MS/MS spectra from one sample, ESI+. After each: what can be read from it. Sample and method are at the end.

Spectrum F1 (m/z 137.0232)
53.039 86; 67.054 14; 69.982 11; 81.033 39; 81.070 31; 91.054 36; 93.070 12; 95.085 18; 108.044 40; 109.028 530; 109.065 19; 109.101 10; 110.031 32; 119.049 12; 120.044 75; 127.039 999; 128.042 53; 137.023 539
Composition C7H5O3+; not identified further. Elutes at 7.0 min.

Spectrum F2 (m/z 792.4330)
55.018 30; 69.034 48 C4H5O+; 69.070 172 C5H9+; 71.085 410 C5H11+; 81.033 55 C5H5O+; 97.028 79 C5H5O2+; 97.065 293 C6H9O+; 99.080 999 C6H11O+; 100.084 38; 109.028 122 C6H5O2+; 127.039 271 C6H7O3+; 225.112 29; 241.107 47 C12H17O5+; 243.122 122 C12H19O5+; 285.133 115 C14H21O6+; 319.193 24; 337.204 23; 339.179 56 C18H27O6+; 341.195 35; 357.190 43 C18H29O7+; 412.179 60; 435.194 25
Best ion formula, uncertain: C38H66NO16+. Confidence 0.77. Elutes at 7.5 min.

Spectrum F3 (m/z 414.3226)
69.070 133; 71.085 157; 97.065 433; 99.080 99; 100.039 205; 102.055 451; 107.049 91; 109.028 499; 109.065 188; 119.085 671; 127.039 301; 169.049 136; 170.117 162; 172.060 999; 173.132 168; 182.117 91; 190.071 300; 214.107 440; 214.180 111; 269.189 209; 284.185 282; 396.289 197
Low-mass fragments fit 173.132 C13H17+, 170.117 C9H16NO2+, 169.049 C8H9O4+, 127.039 C6H7O3+, 119.085 C9H11+, 109.065 C7H9O+, 109.028 C6H5O2+, 107.049 C7H7O+, 102.055 C4H8NO2+, 100.039 C4H6NO2+, 99.080 C6H11O+, 97.065 C6H9O+, 71.085 C5H11+, 69.070 C5H9+. Elutes at 8.2 min.

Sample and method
Organism or sample type: Alternaria
MS platform: Q Exactive
Study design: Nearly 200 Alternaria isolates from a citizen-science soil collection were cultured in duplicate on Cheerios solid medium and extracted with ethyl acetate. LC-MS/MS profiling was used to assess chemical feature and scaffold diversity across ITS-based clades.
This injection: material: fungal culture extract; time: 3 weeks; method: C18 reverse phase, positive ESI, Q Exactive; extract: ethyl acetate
Title: Chemical and Genetic Fungal Diversity
Keywords: LCMS, ALTERNARIA
Repository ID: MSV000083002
